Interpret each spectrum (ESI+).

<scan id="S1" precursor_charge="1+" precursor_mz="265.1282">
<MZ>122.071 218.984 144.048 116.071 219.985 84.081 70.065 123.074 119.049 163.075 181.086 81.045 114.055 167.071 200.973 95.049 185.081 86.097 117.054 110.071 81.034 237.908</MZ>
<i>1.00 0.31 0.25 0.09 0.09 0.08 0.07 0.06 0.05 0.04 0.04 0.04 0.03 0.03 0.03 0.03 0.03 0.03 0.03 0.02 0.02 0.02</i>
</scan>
By mass alone: 116.071 C5H10NO2+, 84.081 C5H10N+, 70.065 C4H8N+. It comes off at 0.2 min.

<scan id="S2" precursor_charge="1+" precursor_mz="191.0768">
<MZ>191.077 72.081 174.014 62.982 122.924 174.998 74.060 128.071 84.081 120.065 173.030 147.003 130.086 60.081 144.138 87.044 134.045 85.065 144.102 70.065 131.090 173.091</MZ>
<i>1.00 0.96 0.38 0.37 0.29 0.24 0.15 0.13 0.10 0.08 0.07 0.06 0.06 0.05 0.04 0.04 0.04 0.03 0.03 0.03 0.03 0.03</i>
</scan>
By mass alone: 120.065 C4H10NO3+. It comes off at 0.3 min.

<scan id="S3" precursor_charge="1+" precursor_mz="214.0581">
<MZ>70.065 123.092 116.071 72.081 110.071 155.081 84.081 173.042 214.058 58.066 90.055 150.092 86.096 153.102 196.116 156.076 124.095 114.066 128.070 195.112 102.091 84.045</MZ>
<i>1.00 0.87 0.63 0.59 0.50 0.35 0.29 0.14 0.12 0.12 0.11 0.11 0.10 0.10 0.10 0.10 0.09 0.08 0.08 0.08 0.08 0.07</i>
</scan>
Ion C6H13KN3O3+, likely [M+K]+ of C6H13N3O3; structure open. Estimated probability 0.71. It comes off at 0.3 min.
Fragment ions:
  214.058 = C6H13KN3O3+ precursor
  156.076 = C6H10N3O2+ loss of H3KO
  128.070 = C6H10NO2+ loss of H3KN2O
  116.071 = C5H10NO2+ loss of CH3KN2O
  114.066 = C4H8N3O+ loss of C2H5KO2
  110.071 = C5H8N3+
  102.091 = C5H12NO+
  90.055 = C3H8NO2+
  86.096 = C5H12N+
  84.081 = C5H10N+
  84.045 = C4H6NO+
  72.081 = C4H10N+
  70.065 = C4H8N+
  58.066 = C3H8N+
Chance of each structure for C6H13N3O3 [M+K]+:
  Citrulline, NC(=O)NCCCC(N)C(=O)O, p=27%
  other, p=73%

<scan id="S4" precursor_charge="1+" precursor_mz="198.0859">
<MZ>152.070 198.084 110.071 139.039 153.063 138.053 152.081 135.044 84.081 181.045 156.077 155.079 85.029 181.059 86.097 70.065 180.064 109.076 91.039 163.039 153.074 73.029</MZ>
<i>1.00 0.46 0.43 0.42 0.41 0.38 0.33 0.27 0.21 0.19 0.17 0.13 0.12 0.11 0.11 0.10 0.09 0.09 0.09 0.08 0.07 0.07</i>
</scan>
The ion is C6H13N3NaO3+. It comes off at 0.3 min.

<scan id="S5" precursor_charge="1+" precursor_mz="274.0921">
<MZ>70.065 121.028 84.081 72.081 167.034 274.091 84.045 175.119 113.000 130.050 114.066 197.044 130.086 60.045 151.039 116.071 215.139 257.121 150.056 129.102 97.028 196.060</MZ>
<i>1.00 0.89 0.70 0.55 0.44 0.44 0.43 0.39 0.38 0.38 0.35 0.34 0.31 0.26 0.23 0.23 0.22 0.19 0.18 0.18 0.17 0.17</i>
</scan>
Tentatively N-acetylneuraminate, CC(=O)NC1C(O)CC(O)(C(=O)O)OC1C(O)C(O)CO or a related isomer (C11H19NO9, [M+H-2H2O]+). Estimated probability 0.61. It comes off at 0.3 min.
Fragment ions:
  274.091 = C11H16NO7+ precursor
  197.044 = C9H9O5+ loss of C2H7NO2
  196.060 = C9H10NO4+ loss of C2H6O3
  167.034 = C8H7O4+
  151.039 = C8H7O3+
  150.056 = C8H8NO2+
  130.086 = C6H12NO2+
  130.050 = C5H8NO3+
  121.028 = C7H5O2+
  116.071 = C5H10NO2+
  97.028 = C5H5O2+
  84.081 = C5H10N+
  84.045 = C4H6NO+
  72.081 = C4H10N+
  70.065 = C4H8N+
  60.045 = C2H6NO+
Chance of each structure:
  N-acetylneuraminate, CC(=O)NC1C(O)CC(O)(C(=O)O)OC1C(O)C(O)CO as [M+H-2H2O]+, p=47%
  5-N-Acetyl-2-deoxy-2,3-didehydro-neuraminic acid, CC(=O)NC1C(O)C=C(C(=O)O)OC1C(O)C(O)CO as [M+H-H2O]+, p=21%
  N-acetyl-2,7-anhydro-alpha-neuraminic acid, CC(=O)NC1C(O)CC2(C(=O)O)OC(C(O)CO)C1O2 as [M+H-H2O]+, p=4%
  Aceneuramic acid, CC(=O)NC(C(O)CC(=O)C(=O)O)C(O)C(O)C(O)CO as [M+H-2H2O]+, p=4%
  CC(=O)NC1C2CC(O)(OC1C(O)C(O)CO)C(=O)O2 as [M+H-H2O]+, p=3%
  other, p=21%

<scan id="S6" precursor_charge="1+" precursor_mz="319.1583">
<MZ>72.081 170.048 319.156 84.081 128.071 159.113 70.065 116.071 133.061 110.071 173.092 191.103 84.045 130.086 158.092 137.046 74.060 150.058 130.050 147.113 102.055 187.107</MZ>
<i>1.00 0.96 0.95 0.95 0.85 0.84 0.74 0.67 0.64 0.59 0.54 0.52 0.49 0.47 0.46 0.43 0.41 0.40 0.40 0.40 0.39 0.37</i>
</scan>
By mass alone: 147.113 C6H15N2O2+, 116.071 C5H10NO2+, 102.055 C4H8NO2+, 84.081 C5H10N+, 84.045 C4H6NO+, 74.060 C3H8NO+, 72.081 C4H10N+, 70.065 C4H8N+. It comes off at 0.3 min.

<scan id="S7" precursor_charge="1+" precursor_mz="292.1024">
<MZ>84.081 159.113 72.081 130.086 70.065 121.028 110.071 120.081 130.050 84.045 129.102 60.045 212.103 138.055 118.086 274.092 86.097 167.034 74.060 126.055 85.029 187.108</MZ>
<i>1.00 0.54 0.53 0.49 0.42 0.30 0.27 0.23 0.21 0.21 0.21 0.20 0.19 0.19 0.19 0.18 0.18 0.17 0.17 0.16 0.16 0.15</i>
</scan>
Ion C11H18NO8+, likely [M+H]+ of C11H17NO8; structure open. Estimated probability 0.75. It comes off at 0.3 min.
Fragment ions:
  274.092 = C11H16NO7+ loss of H2O
  167.034 = C8H7O4+
  138.055 = C7H8NO2+
  130.086 = C6H12NO2+
  130.050 = C5H8NO3+
  126.055 = C6H8NO2+
  121.028 = C7H5O2+
  120.081 = C8H10N+
  118.086 = C5H12NO2+
  86.097 = C5H12N+
  85.029 = C4H5O2+
  84.081 = C5H10N+
  84.045 = C4H6NO+
  74.060 = C3H8NO+
  72.081 = C4H10N+
  70.065 = C4H8N+
  60.045 = C2H6NO+
Chance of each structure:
  5-N-Acetyl-2-deoxy-2,3-didehydro-neuraminic acid, CC(=O)NC1C(O)C=C(C(=O)O)OC1C(O)C(O)CO as [M+H]+, p=27%
  N-acetylneuraminate, CC(=O)NC1C(O)CC(O)(C(=O)O)OC1C(O)C(O)CO as [M+H-H2O]+, p=8%
  CC(=O)NC1C2CC(O)(OC1C(O)C(O)CO)C(=O)O2 as [M+H]+, p=6%
  CC(=O)NC1C(CC(=O)C(=O)O)OC(CO)C(O)C1O as [M+H]+, p=3%
  CC(=O)NC1C=C(C(=O)O)OC(C(O)C(O)CO)C1O as [M+H]+, p=3%
  other, p=53%

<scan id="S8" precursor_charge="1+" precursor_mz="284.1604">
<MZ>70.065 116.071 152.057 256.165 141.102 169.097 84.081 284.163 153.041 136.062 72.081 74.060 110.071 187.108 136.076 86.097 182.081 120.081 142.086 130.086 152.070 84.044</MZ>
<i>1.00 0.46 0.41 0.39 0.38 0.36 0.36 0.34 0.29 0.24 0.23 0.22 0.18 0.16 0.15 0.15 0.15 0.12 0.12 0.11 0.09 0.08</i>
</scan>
Tentatively Pro-Ala-Pro, CC(NC(=O)C1CCCN1)C(=O)N1CCCC1C(=O)O or a related isomer (C13H21N3O4, [M+H]+). Estimated probability 0.52. It comes off at 0.4 min.
Fragment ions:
  284.163 = C13H22N3O4+ precursor
  256.165 = C12H22N3O3+ loss of CO
  187.108 = C8H15N2O3+ loss of C5H7NO
  182.081 = C9H12NO3+
  169.097 = C8H13N2O2+
  152.070 = C8H10NO2+
  142.086 = C7H12NO2+
  141.102 = C7H13N2O+
  136.076 = C8H10NO+
  130.086 = C6H12NO2+
  120.081 = C8H10N+
  116.071 = C5H10NO2+
  110.071 = C5H8N3+
  86.097 = C5H12N+
  84.081 = C5H10N+
  84.044 = C4H6NO+
  74.060 = C3H8NO+
  72.081 = C4H10N+
  70.065 = C4H8N+
Chance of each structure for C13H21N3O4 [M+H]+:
  Pro-Ala-Pro, CC(NC(=O)C1CCCN1)C(=O)N1CCCC1C(=O)O, p=52%
  Ala-Pro-Pro, CC(N)C(=O)N1CCCC1C(=O)N1CCCC1C(=O)O, p=4%
  other, p=44%

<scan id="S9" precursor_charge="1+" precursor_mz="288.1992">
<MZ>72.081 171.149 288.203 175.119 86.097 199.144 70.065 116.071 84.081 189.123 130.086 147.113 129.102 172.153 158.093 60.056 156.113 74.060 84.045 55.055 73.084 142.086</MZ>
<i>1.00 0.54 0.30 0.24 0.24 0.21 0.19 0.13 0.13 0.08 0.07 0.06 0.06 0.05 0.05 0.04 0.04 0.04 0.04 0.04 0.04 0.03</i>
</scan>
By mass alone: 147.113 C6H15N2O2+, 116.071 C5H10NO2+, 86.097 C5H12N+, 84.081 C5H10N+, 72.081 C4H10N+, 70.065 C4H8N+. It comes off at 0.5 min.

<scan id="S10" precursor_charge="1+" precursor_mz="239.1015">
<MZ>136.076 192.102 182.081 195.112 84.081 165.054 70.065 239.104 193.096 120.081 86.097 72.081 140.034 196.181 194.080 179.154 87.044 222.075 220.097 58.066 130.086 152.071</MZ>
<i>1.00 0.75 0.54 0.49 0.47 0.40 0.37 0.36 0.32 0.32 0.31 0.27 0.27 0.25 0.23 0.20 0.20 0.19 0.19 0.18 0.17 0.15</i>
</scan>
Likely Gly-Tyr, NCC(=O)NC(Cc1ccc(O)cc1)C(=O)O or a close isomer (C11H14N2O4, [M+H]+). Class: Carboxylic acids and derivatives. Estimated probability 0.80. It comes off at 0.5 min.
Fragment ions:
  239.104 = C11H15N2O4+ precursor
  222.075 = C11H12NO4+ loss of NH3
  195.112 = C10H15N2O2+ loss of CO2
  194.080 = C10H12NO3+ loss of CH3NO
  182.081 = C9H12NO3+ loss of C2H3NO
  165.054 = C9H9O3+ loss of C2H6N2O
  152.071 = C8H10NO2+ loss of C3H5NO2
  140.034 = C6H6NO3+ loss of C5H9NO
  136.076 = C8H10NO+
  130.086 = C6H12NO2+
  120.081 = C8H10N+
  87.044 = C4H7O2+
  86.097 = C5H12N+
  84.081 = C5H10N+
  72.081 = C4H10N+
  70.065 = C4H8N+
  58.066 = C3H8N+
Chance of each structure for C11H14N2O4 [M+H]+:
  Gly-Tyr, NCC(=O)NC(Cc1ccc(O)cc1)C(=O)O, p=80%
  other, p=20%

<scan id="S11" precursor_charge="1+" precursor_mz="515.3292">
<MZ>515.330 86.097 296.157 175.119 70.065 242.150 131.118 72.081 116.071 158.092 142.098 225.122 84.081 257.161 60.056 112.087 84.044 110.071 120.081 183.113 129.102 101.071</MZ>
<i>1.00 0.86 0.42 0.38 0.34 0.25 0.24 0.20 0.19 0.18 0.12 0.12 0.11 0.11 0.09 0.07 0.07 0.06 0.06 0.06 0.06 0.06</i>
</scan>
Tentative composition C22H43N8O6+. Estimated probability 0.71. It comes off at 0.6 min.
Fragment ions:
  515.330 = C22H43N8O6+ precursor
  296.157 = C9H22N5O6+
  257.161 = C11H21N4O3+
  242.150 = C11H20N3O3+
  183.113 = C9H15N2O2+
  175.119 = C6H15N4O2+
  158.092 = C6H12N3O2+
  142.098 = C6H12N3O+
  131.118 = C6H15N2O+
  129.102 = C6H13N2O+
  120.081 = C8H10N+
  116.071 = C5H10NO2+
  112.087 = C5H10N3+
  110.071 = C5H8N3+
  101.071 = C4H9N2O+
  86.097 = C5H12N+
  84.081 = C5H10N+
  84.044 = C4H6NO+
  72.081 = C4H10N+
  70.065 = C4H8N+

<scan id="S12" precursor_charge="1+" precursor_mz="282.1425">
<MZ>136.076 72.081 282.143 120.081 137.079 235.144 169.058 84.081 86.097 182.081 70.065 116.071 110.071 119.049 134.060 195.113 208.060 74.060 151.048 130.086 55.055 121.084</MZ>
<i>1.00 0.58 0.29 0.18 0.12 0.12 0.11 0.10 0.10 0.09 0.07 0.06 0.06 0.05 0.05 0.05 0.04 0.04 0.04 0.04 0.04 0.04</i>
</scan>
Tentative composition C13H20N3O4+. This scan alone may not settle the call. Estimated probability 0.77. It comes off at 0.6 min.
Fragment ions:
  282.143 = C13H20N3O4+ precursor
  208.060 = C10H10NO4+ loss of C3H10N2
  195.113 = C10H15N2O2+ loss of C3H5NO2
  182.081 = C9H12NO3+
  136.076 = C8H10NO+
  134.060 = C8H8NO+
  130.086 = C6H12NO2+
  120.081 = C8H10N+
  119.049 = C8H7O+
  116.071 = C5H10NO2+
  110.071 = C5H8N3+
  86.097 = C5H12N+
  84.081 = C5H10N+
  74.060 = C3H8NO+
  72.081 = C4H10N+
  70.065 = C4H8N+

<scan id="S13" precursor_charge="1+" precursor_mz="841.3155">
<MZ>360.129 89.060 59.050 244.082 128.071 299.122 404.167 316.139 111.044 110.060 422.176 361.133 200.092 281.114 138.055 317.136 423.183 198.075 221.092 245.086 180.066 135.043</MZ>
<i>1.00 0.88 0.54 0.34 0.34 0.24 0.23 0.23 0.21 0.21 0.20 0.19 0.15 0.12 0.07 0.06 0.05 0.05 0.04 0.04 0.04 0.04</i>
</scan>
By mass alone: 89.060 C4H9O2+, 59.050 C3H7O+. It comes off at 0.6 min.

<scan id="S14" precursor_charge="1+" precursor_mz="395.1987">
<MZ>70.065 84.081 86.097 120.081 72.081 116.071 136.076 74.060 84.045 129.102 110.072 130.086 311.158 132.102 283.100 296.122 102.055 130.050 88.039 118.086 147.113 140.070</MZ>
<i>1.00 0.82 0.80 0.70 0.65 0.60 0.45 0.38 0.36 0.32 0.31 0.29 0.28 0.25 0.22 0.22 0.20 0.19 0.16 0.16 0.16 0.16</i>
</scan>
Tentative formulas, best first: C20H31N2O4S+ (96% of fragment height). By mass alone: 130.050 C5H8NO3+, 120.081 C8H10N+, 118.086 C5H12NO2+, 116.071 C5H10NO2+, 102.055 C4H8NO2+, 88.039 C3H6NO2+, 86.097 C5H12N+, 84.081 C5H10N+, 84.045 C4H6NO+, 74.060 C3H8NO+, 72.081 C4H10N+, 70.065 C4H8N+. It comes off at 0.6 min.

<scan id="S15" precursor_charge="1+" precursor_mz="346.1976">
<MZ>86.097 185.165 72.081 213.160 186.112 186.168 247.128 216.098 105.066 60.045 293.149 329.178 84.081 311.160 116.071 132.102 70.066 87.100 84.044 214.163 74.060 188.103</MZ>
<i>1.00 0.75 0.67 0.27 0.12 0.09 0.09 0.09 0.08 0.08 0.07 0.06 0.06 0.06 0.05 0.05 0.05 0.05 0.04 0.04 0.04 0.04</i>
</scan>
Ion C15H28N3O6+, likely [M+H]+ of C15H27N3O6; structure open. Class: Polypeptides. Estimated probability 0.99. It comes off at 0.7 min.
Fragment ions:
  311.160 = C15H23N2O5+ loss of H2O + NH3
  293.149 = C15H21N2O4+ loss of 2 H2O + NH3
  247.128 = C10H19N2O5+ loss of C5H9NO
  216.098 = C8H14N3O4+
  213.160 = C11H21N2O2+
  186.112 = C9H16NO3+
  185.165 = C10H21N2O+
  132.102 = C6H14NO2+
  116.071 = C5H10NO2+
  105.066 = C3H9N2O2+
  86.097 = C5H12N+
  84.081 = C5H10N+
  84.044 = C4H6NO+
  72.081 = C4H10N+
  70.066 = C4H8N+
  60.045 = C2H6NO+
Chance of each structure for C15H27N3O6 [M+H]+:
  Val-Leu-Asp, CC(C)CC(NC(=O)C(N)C(C)C)C(=O)NC(CC(=O)O)C(=O)O, p=11%
  Val-Ile-Asp, CCC(C)C(NC(=O)C(N)C(C)C)C(=O)NC(CC(=O)O)C(=O)O, p=5%
  Leu-Val-Asp, CC(C)CC(N)C(=O)NC(C(=O)NC(CC(=O)O)C(=O)O)C(C)C, p=3%
  other, p=81%

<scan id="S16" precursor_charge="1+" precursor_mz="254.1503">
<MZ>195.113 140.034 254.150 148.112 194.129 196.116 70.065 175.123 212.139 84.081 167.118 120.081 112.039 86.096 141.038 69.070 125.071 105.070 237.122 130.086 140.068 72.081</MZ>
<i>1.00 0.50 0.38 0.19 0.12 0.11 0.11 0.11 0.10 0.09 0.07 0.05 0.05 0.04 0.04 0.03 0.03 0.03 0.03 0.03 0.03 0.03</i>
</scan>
Tentative composition C12H20N3O3+. Estimated probability 0.52. It comes off at 0.7 min.
Fragment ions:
  254.150 = C12H20N3O3+ precursor
  212.139 = C10H18N3O2+ loss of C2H2O
  195.113 = C10H15N2O2+ loss of C2H5NO
  194.129 = C10H16N3O+ loss of C2H4O2
  175.123 = C11H15N2+ loss of CH5NO3
  167.118 = C9H15N2O+ loss of C3H5NO2
  148.112 = C10H14N+
  140.034 = C6H6NO3+
  120.081 = C8H10N+
  112.039 = C5H6NO2+
  86.096 = C5H12N+
  84.081 = C5H10N+
  70.065 = C4H8N+

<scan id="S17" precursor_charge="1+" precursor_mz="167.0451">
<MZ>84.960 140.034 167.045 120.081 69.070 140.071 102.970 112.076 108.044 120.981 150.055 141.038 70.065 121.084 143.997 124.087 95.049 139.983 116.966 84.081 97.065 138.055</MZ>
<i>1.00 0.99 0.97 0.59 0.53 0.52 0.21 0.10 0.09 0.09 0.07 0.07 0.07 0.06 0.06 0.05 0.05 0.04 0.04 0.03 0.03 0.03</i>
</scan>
Ion C7H7N2O3+, likely [M+H]+ of C7H6N2O3; structure open. Some main peaks are unassigned, so the spectrum may be mixed. It comes off at 0.7 min.

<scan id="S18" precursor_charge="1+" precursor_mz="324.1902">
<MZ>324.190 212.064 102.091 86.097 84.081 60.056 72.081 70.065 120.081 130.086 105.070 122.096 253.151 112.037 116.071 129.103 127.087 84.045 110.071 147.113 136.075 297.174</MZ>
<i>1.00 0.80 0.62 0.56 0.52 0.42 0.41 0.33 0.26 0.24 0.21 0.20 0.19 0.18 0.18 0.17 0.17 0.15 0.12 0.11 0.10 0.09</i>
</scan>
Tentative composition C14H27N3NaO4+. Estimated probability 0.57. It comes off at 0.7 min.
Fragment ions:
  324.190 = C14H27N3NaO4+ precursor
  253.151 = C11H22N2NaO3+ loss of C3H5NO
  212.064 = C6H11N3NaO4+
  147.113 = C6H15N2O2+
  136.075 = C8H10NO+
  130.086 = C6H12NO2+
  129.103 = C6H13N2O+
  127.087 = C6H11N2O+
  122.096 = C8H12N+
  120.081 = C8H10N+
  116.071 = C5H10NO2+
  112.037 = C3H7NNaO2+
  110.071 = C5H8N3+
  105.070 = C8H9+
  102.091 = C5H12NO+
  86.097 = C5H12N+
  84.081 = C5H10N+
  84.045 = C4H6NO+
  72.081 = C4H10N+
  70.065 = C4H8N+

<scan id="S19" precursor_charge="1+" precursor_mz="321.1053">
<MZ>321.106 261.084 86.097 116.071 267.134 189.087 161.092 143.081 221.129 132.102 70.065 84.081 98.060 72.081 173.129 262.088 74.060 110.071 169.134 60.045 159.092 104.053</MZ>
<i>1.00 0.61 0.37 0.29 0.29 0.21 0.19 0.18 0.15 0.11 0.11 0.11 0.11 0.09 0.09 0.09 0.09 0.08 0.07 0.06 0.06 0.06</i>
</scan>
Tentative composition C13H18N2NaO6+. This ion alone may not settle the call. Estimated probability 0.55. It comes off at 0.7 min.
Fragment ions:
  321.106 = C13H18N2NaO6+ precursor
  261.084 = C11H14N2NaO4+ loss of C2H4O2
  189.087 = C7H13N2O4+
  169.134 = C9H17N2O+
  161.092 = C6H13N2O3+
  159.092 = C10H11N2+
  143.081 = C6H11N2O2+
  132.102 = C6H14NO2+
  116.071 = C5H10NO2+
  98.060 = C5H8NO+
  86.097 = C5H12N+
  84.081 = C5H10N+
  74.060 = C3H8NO+
  72.081 = C4H10N+
  70.065 = C4H8N+
  60.045 = C2H6NO+

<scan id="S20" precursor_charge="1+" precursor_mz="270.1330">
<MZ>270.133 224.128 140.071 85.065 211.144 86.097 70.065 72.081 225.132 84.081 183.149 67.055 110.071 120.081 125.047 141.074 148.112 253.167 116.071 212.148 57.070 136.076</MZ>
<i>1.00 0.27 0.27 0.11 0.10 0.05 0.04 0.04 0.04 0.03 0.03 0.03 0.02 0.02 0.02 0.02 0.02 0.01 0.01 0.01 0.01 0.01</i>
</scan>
Tentative composition C13H20NO5+. This ion alone may not settle the call. Estimated probability 0.90. It comes off at 0.7 min.
Fragment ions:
  270.133 = C13H20NO5+ precursor
  224.128 = C12H18NO3+ loss of CH2O2
  148.112 = C10H14N+
  140.071 = C7H10NO2+
  120.081 = C8H10N+
  116.071 = C5H10NO2+
  86.097 = C5H12N+
  85.065 = C5H9O+
  84.081 = C5H10N+
  72.081 = C4H10N+
  70.065 = C4H8N+
  67.055 = C5H7+

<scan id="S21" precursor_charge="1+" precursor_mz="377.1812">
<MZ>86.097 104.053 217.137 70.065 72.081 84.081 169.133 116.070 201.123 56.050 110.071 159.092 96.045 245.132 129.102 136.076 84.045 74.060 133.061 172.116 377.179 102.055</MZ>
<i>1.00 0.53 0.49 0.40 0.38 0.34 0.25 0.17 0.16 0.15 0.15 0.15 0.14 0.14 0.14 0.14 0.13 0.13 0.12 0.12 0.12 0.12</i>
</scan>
Tentative composition C18H25N4O5+. The call may need more than this one scan. Estimated probability 0.54. It comes off at 0.7 min.
Fragment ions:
  377.179 = C18H25N4O5+ precursor
  201.123 = C9H17N2O3+
  169.133 = C9H17N2O+
  159.092 = C10H11N2+
  136.076 = C8H10NO+
  133.061 = C4H9N2O3+
  129.102 = C6H13N2O+
  116.070 = C5H10NO2+
  110.071 = C5H8N3+
  102.055 = C4H8NO2+
  96.045 = C5H6NO+
  86.097 = C5H12N+
  84.081 = C5H10N+
  84.045 = C4H6NO+
  74.060 = C3H8NO+
  72.081 = C4H10N+
  70.065 = C4H8N+
  56.050 = C3H6N+
Chance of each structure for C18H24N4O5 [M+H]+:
  Asn-Pro-Phe, NC(=O)CC(N)C(=O)N1CCCC1C(=O)NC(Cc1ccccc1)C(=O)O, p=30%
  other, p=70%

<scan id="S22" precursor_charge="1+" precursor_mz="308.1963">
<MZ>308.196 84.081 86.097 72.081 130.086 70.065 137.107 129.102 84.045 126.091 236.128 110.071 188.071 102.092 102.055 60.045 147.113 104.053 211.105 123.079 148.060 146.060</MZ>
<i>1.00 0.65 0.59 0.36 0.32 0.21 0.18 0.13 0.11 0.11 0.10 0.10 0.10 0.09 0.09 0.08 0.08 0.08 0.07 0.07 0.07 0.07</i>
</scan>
Tentative composition C16H26N3O3+. This scan alone may not settle the call. Estimated probability 0.78. It comes off at 0.7 min.
Fragment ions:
  308.196 = C16H26N3O3+ precursor
  236.128 = C13H18NO3+ loss of C3H8N2
  147.113 = C6H15N2O2+
  146.060 = C9H8NO+
  137.107 = C8H13N2+
  130.086 = C6H12NO2+
  129.102 = C6H13N2O+
  126.091 = C7H12NO+
  123.079 = C6H9N3+•
  110.071 = C5H8N3+
  102.092 = C5H12NO+
  102.055 = C4H8NO2+
  86.097 = C5H12N+
  84.081 = C5H10N+
  84.045 = C4H6NO+
  72.081 = C4H10N+
  70.065 = C4H8N+
  60.045 = C2H6NO+

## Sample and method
Species: Mus musculus
MS platform: Q Exactive
Preparation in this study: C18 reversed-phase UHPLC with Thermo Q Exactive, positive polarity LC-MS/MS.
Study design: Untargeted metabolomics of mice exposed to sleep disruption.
Strain: C57BL/6N
Treatment: sleep disruption (group not specified)
Method: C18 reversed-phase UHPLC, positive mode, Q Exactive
Dataset: ONR MouseStudy
Accession: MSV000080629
